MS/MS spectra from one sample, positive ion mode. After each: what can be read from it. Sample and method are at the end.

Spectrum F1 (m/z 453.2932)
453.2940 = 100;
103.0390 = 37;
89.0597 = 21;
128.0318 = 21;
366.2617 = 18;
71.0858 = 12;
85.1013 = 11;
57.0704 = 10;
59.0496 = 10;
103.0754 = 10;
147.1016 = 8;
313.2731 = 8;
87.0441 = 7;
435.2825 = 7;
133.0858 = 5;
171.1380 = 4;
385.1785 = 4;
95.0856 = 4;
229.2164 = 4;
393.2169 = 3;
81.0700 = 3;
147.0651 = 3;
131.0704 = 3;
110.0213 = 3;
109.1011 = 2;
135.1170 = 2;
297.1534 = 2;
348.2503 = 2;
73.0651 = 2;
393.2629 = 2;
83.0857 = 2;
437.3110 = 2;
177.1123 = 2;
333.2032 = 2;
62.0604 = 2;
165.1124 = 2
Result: C22H42N2NaO6+; most likely C22H42N2O6 as [M+Na]+. No structure assigned. A better scan would help confirm this. Elutes at 6.2 min.
Peak assignments: 453.2940 C22H42N2NaO6+ (precursor); 435.2825 C22H40N2NaO5+ (H2O lost); 393.2629 C21H38NaO5+ (CH4N2O lost); 366.2617 C19H37NNaO4+ (C3H5NO2 lost); 348.2503 C19H35NNaO3+; 313.2731 C19H37O3+; 229.2164 C14H29O2+; 171.1380 C10H19O2+; 165.1124 C7H17O4+; 147.1016 C7H15O3+; 147.0651 C6H11O4+; 135.1170 C10H15+; 131.0704 C6H11O3+; 128.0318 C3H7NNaO3+; 110.0213 C3H5NNaO2+; 109.1011 C8H13+; 103.0754 C5H11O2+; 103.0390 C4H7O3+; 95.0856 C7H11+; 87.0441 C4H7O2+; 85.1013 C6H13+; 83.0857 C6H11+; 81.0700 C6H9+; 73.0651 C4H9O+; 71.0858 C5H11+; 62.0604 C2H8NO+; 59.0496 C3H7O+; 57.0704 C4H9+

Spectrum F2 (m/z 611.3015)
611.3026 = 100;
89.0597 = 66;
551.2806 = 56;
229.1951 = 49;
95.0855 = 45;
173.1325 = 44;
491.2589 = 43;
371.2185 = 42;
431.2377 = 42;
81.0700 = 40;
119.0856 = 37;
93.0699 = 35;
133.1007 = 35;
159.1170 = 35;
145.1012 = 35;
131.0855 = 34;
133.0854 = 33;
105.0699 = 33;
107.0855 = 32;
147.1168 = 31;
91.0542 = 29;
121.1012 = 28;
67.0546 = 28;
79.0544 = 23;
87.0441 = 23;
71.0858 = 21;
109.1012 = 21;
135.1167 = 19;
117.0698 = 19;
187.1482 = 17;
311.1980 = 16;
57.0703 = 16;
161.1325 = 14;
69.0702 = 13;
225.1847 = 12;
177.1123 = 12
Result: Mass differences fit C2H4O2 to 551.2806, C6H12O6 to 431.2377. Low-mass fragments fit 173.1325 C13H17+, 161.1325 C12H17+, 159.1170 C12H15+, 147.1168 C11H15+, 145.1012 C11H13+, 135.1167 C10H15+, 131.0855 C10H11+, 121.1012 C9H13+, 119.0856 C9H11+, 117.0698 C9H9+, 109.1012 C8H13+, 107.0855 C8H11+, 105.0699 C8H9+, 95.0855 C7H11+, 93.0699 C7H9+, 91.0542 C7H7+, 89.0597 C4H9O2+, 87.0441 C4H7O2+, 81.0700 C6H9+, 79.0544 C6H7+, 71.0858 C5H11+, 69.0702 C5H9+, 67.0546 C5H7+, 57.0703 C4H9+. Tentative formulas, best first: C26H47N2O14+, score 0.14. Elutes at 6.3 min.

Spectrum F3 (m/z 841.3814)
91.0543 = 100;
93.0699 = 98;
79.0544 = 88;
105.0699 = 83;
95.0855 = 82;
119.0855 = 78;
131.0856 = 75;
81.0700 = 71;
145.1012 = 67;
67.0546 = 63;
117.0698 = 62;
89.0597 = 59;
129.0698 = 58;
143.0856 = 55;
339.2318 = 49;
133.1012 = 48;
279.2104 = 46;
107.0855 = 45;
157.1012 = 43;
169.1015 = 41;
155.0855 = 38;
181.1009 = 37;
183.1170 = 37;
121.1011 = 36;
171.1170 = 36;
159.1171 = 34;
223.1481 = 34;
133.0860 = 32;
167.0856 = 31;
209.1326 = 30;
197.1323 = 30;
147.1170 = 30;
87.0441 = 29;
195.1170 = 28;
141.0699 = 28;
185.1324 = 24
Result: Low-mass fragments fit 171.1170 C13H15+, 169.1015 C13H13+, 159.1171 C12H15+, 157.1012 C12H13+, 155.0855 C12H11+, 147.1170 C11H15+, 145.1012 C11H13+, 143.0856 C11H11+, 141.0699 C11H9+, 131.0856 C10H11+, 129.0698 C10H9+, 121.1011 C9H13+, 119.0855 C9H11+, 117.0698 C9H9+, 107.0855 C8H11+, 105.0699 C8H9+, 95.0855 C7H11+, 93.0699 C7H9+, 91.0543 C7H7+, 89.0597 C4H9O2+, 87.0441 C4H7O2+, 81.0700 C6H9+, 79.0544 C6H7+, 67.0546 C5H7+. Elutes at 6.3 min.

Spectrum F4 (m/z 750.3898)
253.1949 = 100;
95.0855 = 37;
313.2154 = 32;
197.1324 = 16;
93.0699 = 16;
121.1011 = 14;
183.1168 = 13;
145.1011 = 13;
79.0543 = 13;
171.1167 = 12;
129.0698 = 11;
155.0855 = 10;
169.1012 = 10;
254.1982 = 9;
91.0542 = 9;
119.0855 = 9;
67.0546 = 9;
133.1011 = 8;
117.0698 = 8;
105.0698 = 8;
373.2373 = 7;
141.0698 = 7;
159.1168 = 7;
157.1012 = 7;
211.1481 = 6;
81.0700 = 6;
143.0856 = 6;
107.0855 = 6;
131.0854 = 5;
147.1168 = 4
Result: Tentative formulas, best first: C35H60NO16+, score 0.63. The first would be C35H56O16 as [M+NH4]+. If C35H60NO16+: peaks explained: 373.2373 C23H33O4+, 313.2154 C21H29O2+, 253.1949 C19H25+, 211.1481 C16H19+, 197.1324 C15H17+, 183.1168 C14H15+, 171.1167 C13H15+, 169.1012 C13H13+, 159.1168 C12H15+, 157.1012 C12H13+, 155.0855 C12H11+, 147.1168 C11H15+, 145.1011 C11H13+, 143.0856 C11H11+, 141.0698 C11H9+, 131.0854 C10H11+, 129.0698 C10H9+, 121.1011 C9H13+, 119.0855 C9H11+, 117.0698 C9H9+, 107.0855 C8H11+, 105.0698 C8H9+, 95.0855 C7H11+, 93.0699 C7H9+, 91.0542 C7H7+, 81.0700 C6H9+, 79.0543 C6H7+, 67.0546 C5H7+. Elutes at 6.2 min.

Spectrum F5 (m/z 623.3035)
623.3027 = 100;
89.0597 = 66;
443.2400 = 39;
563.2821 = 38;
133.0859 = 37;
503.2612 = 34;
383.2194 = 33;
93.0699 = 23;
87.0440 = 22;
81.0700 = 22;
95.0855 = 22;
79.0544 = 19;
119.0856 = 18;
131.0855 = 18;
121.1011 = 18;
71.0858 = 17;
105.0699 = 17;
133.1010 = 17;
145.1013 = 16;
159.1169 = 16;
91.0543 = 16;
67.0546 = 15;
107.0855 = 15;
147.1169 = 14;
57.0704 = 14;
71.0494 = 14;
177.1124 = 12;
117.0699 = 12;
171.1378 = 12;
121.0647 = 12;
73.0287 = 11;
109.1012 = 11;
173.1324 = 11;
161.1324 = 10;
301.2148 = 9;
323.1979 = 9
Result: Mass differences fit C2H4O2 to 563.2821, C6H12O6 to 443.2400. Low-mass fragments fit 173.1324 C13H17+, 161.1324 C12H17+, 159.1169 C12H15+, 147.1169 C11H15+, 145.1013 C11H13+, 131.0855 C10H11+, 121.1011 C9H13+, 119.0856 C9H11+, 117.0699 C9H9+, 109.1012 C8H13+, 107.0855 C8H11+, 105.0699 C8H9+, 95.0855 C7H11+, 93.0699 C7H9+, 91.0543 C7H7+, 89.0597 C4H9O2+, 87.0440 C4H7O2+, 81.0700 C6H9+, 79.0544 C6H7+, 73.0287 C3H5O2+, 71.0858 C5H11+, 71.0494 C4H7O+, 67.0546 C5H7+, 57.0704 C4H9+. Tentative formulas, best first: C30H48NaO12+, score 0.19. Elutes at 6.3 min.

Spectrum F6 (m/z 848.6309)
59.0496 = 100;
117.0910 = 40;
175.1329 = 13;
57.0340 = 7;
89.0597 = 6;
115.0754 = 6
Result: [M+NH4]+ of C42H86O15, probably CC(O)COC(C)COC(C)COC(C)COC(C)COC(C)COC(C)COC(C)COC(C)COC(C)COC(C)COC(C)COC(C)COC(C)CO. Elutes at 6.3 min.
Possible structures for C42H86O15 [M+NH4]+ (probability): CC(O)COC(C)COC(C)COC(C)COC(C)COC(C)COC(C)COC(C)COC(C)COC(C)COC(C)COC(C)COC(C)COC(C)CO, p=0.78; something else, p=0.22
Peak assignments: 175.1329 C9H19O3+; 117.0910 C6H13O2+; 115.0754 C6H11O2+; 89.0597 C4H9O2+ from *COC(C)CO; 59.0496 C3H7O+; 57.0340 C3H5O+

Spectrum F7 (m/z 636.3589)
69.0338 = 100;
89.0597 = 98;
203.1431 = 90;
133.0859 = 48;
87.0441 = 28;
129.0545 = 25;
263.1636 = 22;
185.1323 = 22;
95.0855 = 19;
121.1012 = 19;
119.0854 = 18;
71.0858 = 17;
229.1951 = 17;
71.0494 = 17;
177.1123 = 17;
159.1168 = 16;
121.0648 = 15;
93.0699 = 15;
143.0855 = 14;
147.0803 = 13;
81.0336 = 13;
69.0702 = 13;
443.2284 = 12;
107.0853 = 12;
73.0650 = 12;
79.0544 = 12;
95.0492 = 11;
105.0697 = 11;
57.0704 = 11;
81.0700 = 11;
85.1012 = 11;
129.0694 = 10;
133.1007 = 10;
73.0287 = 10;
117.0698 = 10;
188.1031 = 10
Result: Tentative formulas, best first: C30H54NO13+, score 0.66. The first would be C30H50O13 as [M+NH4]+. If C30H54NO13+: peaks explained: 443.2284 C22H35O9+, 263.1636 C16H23O3+, 229.1951 C17H25+, 203.1431 C14H19O+, 185.1323 C14H17+, 177.1123 C8H17O4+, 159.1168 C12H15+, 147.0803 C10H11O+, 143.0855 C11H11+, 129.0694 C10H9+, 129.0545 C6H9O3+, 121.1012 C9H13+, 121.0648 C8H9O+, 119.0854 C9H11+, 117.0698 C9H9+, 107.0853 C8H11+, 105.0697 C8H9+, 95.0855 C7H11+, 95.0492 C6H7O+, 93.0699 C7H9+, 89.0597 C4H9O2+, 87.0441 C4H7O2+, 85.1012 C6H13+, 81.0700 C6H9+, 81.0336 C5H5O+, 79.0544 C6H7+, 73.0650 C4H9O+, 73.0287 C3H5O2+, 71.0858 C5H11+, 71.0494 C4H7O+, 69.0702 C5H9+, 69.0338 C4H5O+, 57.0704 C4H9+. Elutes at 6.3 min.

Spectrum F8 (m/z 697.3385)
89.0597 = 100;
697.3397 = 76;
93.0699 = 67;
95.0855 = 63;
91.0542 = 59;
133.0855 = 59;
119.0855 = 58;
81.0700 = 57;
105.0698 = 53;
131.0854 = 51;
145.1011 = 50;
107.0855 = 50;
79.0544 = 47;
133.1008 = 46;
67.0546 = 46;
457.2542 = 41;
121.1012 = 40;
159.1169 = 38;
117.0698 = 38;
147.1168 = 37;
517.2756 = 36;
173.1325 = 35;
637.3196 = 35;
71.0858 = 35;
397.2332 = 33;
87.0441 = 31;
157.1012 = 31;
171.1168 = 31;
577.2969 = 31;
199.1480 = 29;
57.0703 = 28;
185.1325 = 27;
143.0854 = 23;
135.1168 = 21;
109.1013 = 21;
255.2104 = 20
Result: Mass differences fit C2H4O2 to 637.3196, C6H12O6 to 517.2756. Low-mass fragments fit 173.1325 C13H17+, 171.1168 C13H15+, 159.1169 C12H15+, 157.1012 C12H13+, 147.1168 C11H15+, 145.1011 C11H13+, 143.0854 C11H11+, 135.1168 C10H15+, 131.0854 C10H11+, 121.1012 C9H13+, 119.0855 C9H11+, 117.0698 C9H9+, 109.1013 C8H13+, 107.0855 C8H11+, 105.0698 C8H9+, 95.0855 C7H11+, 93.0699 C7H9+, 91.0542 C7H7+, 89.0597 C4H9O2+, 87.0441 C4H7O2+, 81.0700 C6H9+, 79.0544 C6H7+, 71.0858 C5H11+, 67.0546 C5H7+, 57.0703 C4H9+. Tentative formulas, best first: C30H53N2O16+, score 0.27; C42H49O9+, score 0.09. Elutes at 6.3 min.

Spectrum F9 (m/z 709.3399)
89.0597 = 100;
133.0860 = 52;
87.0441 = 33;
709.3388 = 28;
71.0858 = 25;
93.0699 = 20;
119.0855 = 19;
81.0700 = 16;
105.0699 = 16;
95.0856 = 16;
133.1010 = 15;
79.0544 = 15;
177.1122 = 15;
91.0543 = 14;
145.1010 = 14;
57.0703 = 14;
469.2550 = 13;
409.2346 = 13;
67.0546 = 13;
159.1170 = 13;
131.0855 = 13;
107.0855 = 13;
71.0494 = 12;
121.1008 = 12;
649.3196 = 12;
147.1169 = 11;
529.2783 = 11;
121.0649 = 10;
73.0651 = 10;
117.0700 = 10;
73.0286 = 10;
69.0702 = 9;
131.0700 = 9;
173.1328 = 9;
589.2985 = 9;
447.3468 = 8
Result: Mass differences fit C2H4O2 to 649.3196, C6H12O6 to 529.2783. Low-mass fragments fit 173.1328 C13H17+, 159.1170 C12H15+, 147.1169 C11H15+, 145.1010 C11H13+, 131.0855 C10H11+, 121.1008 C9H13+, 121.0649 C8H9O+, 119.0855 C9H11+, 117.0700 C9H9+, 107.0855 C8H11+, 105.0699 C8H9+, 95.0856 C7H11+, 93.0699 C7H9+, 91.0543 C7H7+, 89.0597 C4H9O2+, 87.0441 C4H7O2+, 81.0700 C6H9+, 79.0544 C6H7+, 73.0651 C4H9O+, 73.0286 C3H5O2+, 71.0858 C5H11+, 71.0494 C4H7O+, 69.0702 C5H9+, 67.0546 C5H7+, 57.0703 C4H9+. Tentative formulas, best first: C29H58O17P+, score 0.25; C31H53N2O16+, score 0.11. Elutes at 6.3 min.

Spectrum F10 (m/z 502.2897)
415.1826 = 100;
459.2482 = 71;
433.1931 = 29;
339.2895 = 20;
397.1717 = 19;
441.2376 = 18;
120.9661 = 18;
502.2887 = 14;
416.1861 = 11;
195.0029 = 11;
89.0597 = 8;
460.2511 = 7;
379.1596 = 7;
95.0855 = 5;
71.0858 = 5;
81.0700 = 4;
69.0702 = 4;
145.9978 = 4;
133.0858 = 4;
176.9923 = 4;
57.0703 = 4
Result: Composition C23H46NNaO7P+; not identified further. Elutes at 6.3 min.

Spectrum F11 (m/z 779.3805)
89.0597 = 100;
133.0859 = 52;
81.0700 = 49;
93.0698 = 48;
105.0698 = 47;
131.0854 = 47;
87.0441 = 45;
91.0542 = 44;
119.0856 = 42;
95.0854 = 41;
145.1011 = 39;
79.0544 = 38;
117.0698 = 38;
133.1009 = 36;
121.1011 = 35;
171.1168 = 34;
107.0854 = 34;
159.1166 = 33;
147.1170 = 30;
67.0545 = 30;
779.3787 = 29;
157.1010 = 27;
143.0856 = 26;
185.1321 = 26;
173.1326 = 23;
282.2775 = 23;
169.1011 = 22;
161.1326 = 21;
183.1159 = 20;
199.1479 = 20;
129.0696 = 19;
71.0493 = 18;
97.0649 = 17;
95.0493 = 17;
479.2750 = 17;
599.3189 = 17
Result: Mass differences fit C6H12O6 to 599.3189. Low-mass fragments fit 173.1326 C13H17+, 171.1168 C13H15+, 169.1011 C13H13+, 161.1326 C12H17+, 159.1166 C12H15+, 157.1010 C12H13+, 147.1170 C11H15+, 145.1011 C11H13+, 143.0856 C11H11+, 131.0854 C10H11+, 129.0696 C10H9+, 121.1011 C9H13+, 119.0856 C9H11+, 117.0698 C9H9+, 107.0854 C8H11+, 105.0698 C8H9+, 97.0649 C6H9O+, 95.0854 C7H11+, 95.0493 C6H7O+, 93.0698 C7H9+, 91.0542 C7H7+, 89.0597 C4H9O2+, 87.0441 C4H7O2+, 81.0700 C6H9+, 79.0544 C6H7+, 71.0493 C4H7O+, 67.0545 C5H7+. Elutes at 6.4 min.

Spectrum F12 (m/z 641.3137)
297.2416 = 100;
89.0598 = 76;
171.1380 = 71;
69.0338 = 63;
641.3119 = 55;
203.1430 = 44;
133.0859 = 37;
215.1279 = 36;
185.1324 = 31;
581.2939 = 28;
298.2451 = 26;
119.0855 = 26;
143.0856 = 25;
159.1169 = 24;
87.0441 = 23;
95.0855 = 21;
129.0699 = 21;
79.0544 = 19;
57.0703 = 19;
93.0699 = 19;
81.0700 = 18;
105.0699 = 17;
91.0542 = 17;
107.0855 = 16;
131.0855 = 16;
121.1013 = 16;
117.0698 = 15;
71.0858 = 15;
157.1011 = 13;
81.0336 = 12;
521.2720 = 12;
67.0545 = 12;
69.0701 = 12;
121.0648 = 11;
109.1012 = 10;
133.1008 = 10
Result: Mass differences fit C2H4O2 to 581.2939. Low-mass fragments fit 159.1169 C12H15+, 157.1011 C12H13+, 143.0856 C11H11+, 131.0855 C10H11+, 129.0699 C10H9+, 121.1013 C9H13+, 119.0855 C9H11+, 117.0698 C9H9+, 109.1012 C8H13+, 107.0855 C8H11+, 105.0699 C8H9+, 95.0855 C7H11+, 93.0699 C7H9+, 91.0542 C7H7+, 89.0598 C4H9O2+, 87.0441 C4H7O2+, 81.0700 C6H9+, 81.0336 C5H5O+, 79.0544 C6H7+, 71.0858 C5H11+, 69.0701 C5H9+, 69.0338 C4H5O+, 67.0545 C5H7+, 57.0703 C4H9+. Tentative formulas, best first: C32H49O13+, score 0.19; C30H50NaO13+, score 0.09. Elutes at 6.3 min.

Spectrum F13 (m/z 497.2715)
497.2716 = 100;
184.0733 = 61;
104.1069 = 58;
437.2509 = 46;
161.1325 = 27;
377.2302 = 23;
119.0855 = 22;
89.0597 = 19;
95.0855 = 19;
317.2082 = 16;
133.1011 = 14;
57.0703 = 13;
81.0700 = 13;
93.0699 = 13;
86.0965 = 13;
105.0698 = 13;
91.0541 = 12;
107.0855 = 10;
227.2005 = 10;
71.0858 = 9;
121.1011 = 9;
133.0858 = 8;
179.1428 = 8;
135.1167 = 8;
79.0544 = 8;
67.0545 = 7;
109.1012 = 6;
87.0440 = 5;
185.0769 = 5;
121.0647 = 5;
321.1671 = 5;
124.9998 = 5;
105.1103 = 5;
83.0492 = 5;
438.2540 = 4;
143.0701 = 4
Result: Mass differences fit C2H4O2 to 437.2509, C6H12O6 to 317.2082. Low-mass fragments fit 161.1325 C12H17+, 135.1167 C10H15+, 121.1011 C9H13+, 119.0855 C9H11+, 109.1012 C8H13+, 107.0855 C8H11+, 105.0698 C8H9+, 104.1069 C5H14NO+, 95.0855 C7H11+, 93.0699 C7H9+, 91.0541 C7H7+, 89.0597 C4H9O2+, 87.0440 C4H7O2+, 86.0965 C5H12N+, 81.0700 C6H9+, 79.0544 C6H7+, 71.0858 C5H11+, 67.0545 C5H7+, 57.0703 C4H9+. Elutes at 6.3 min.

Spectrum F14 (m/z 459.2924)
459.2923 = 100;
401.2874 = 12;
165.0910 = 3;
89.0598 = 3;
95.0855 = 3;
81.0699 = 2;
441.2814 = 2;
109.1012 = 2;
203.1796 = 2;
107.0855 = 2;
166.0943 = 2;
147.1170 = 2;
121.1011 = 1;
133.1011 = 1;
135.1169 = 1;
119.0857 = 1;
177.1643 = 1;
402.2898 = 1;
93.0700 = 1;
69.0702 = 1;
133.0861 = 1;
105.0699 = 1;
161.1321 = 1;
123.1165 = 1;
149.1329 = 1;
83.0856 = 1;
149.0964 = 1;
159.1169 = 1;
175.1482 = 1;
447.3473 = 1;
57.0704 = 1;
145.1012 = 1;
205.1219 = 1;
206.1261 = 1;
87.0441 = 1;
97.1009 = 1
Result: [M+Na]+ of C22H44O8; a weak lead is CCCCCCCCCCOCCOCCOCCOCCOCCOCC(=O)O or something close to it. A better scan would help confirm this. Elutes at 6.3 min.
Possible structures for C22H44O8 [M+Na]+ (probability): CCCCCCCCCCOCCOCCOCCOCCOCCOCC(=O)O, p=0.56; something else, p=0.44
Peak assignments: 459.2923 C22H44NaO8+ (precursor); 441.2814 C22H42NaO7+ (H2O lost); 205.1219 C13H17O2+; 203.1796 C15H23+; 177.1643 C13H21+; 175.1482 C13H19+; 165.0910 C10H13O2+; 161.1321 C12H17+; 159.1169 C12H15+; 149.1329 C11H17+; 149.0964 C10H13O+; 147.1170 C11H15+; 145.1012 C11H13+; 135.1169 C10H15+; 123.1165 C9H15+; 121.1011 C9H13+; 119.0857 C9H11+; 109.1012 C8H13+; 107.0855 C8H11+; 105.0699 C8H9+; 97.1009 C7H13+; 95.0855 C7H11+; 93.0700 C7H9+; 89.0598 C4H9O2+; 87.0441 C4H7O2+; 83.0856 C6H11+; 81.0699 C6H9+; 69.0702 C5H9+; 57.0704 C4H9+

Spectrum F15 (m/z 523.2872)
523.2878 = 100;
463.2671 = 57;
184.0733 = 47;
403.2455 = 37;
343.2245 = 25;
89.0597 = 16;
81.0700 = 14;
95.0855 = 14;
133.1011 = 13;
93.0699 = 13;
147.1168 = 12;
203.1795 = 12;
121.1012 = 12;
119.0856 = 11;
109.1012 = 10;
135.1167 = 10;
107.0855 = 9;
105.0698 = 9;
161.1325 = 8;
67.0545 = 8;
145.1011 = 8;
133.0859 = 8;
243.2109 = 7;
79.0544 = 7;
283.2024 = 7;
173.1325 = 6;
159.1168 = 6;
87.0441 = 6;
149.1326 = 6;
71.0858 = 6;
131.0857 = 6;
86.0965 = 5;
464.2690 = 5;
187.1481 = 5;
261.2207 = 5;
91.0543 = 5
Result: Mass differences fit C2H4O2 to 463.2671, C6H12O6 to 343.2245. Low-mass fragments fit 173.1325 C13H17+, 161.1325 C12H17+, 159.1168 C12H15+, 149.1326 C11H17+, 147.1168 C11H15+, 145.1011 C11H13+, 135.1167 C10H15+, 131.0857 C10H11+, 121.1012 C9H13+, 119.0856 C9H11+, 109.1012 C8H13+, 107.0855 C8H11+, 105.0698 C8H9+, 95.0855 C7H11+, 93.0699 C7H9+, 91.0543 C7H7+, 89.0597 C4H9O2+, 87.0441 C4H7O2+, 86.0965 C5H12N+, 81.0700 C6H9+, 79.0544 C6H7+, 71.0858 C5H11+, 67.0545 C5H7+. Elutes at 6.3 min.

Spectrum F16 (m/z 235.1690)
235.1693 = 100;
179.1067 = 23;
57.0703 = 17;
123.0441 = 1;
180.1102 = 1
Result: [M+H]+ of C15H22O2, probably 3,5-Ditert-butyl-4-hydroxybenzaldehyde, CC(C)(C)c1cc(C=O)cc(C(C)(C)C)c1O. Elutes at 6.2 min.
Possible structures for C15H22O2 [M+H]+ (probability): 3,5-Ditert-butyl-4-hydroxybenzaldehyde, CC(C)(C)c1cc(C=O)cc(C(C)(C)C)c1O, p=0.88; 3,5-Di-tert-butylsalicylaldehyde, CC(C)(C)c1cc(C=O)c(O)c(C(C)(C)C)c1, p=0.06; something else, p=0.06
Peak assignments: 235.1693 C15H23O2+ (precursor); 179.1067 C11H15O2+ from *c1cc(C=O)cc(C(C)(C)C)c1O; 123.0441 C7H7O2+; 57.0703 C4H9+ from *C(C)(C)C

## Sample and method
Source: Homo sapiens
Acquired on: Q Exactive
Study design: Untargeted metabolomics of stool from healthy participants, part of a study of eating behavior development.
Clinical group: healthy
Method: C18 RP-UHPLC, Q Exactive, positive mode
Material: stool
Extract: ethanol-water (9:1)
Study: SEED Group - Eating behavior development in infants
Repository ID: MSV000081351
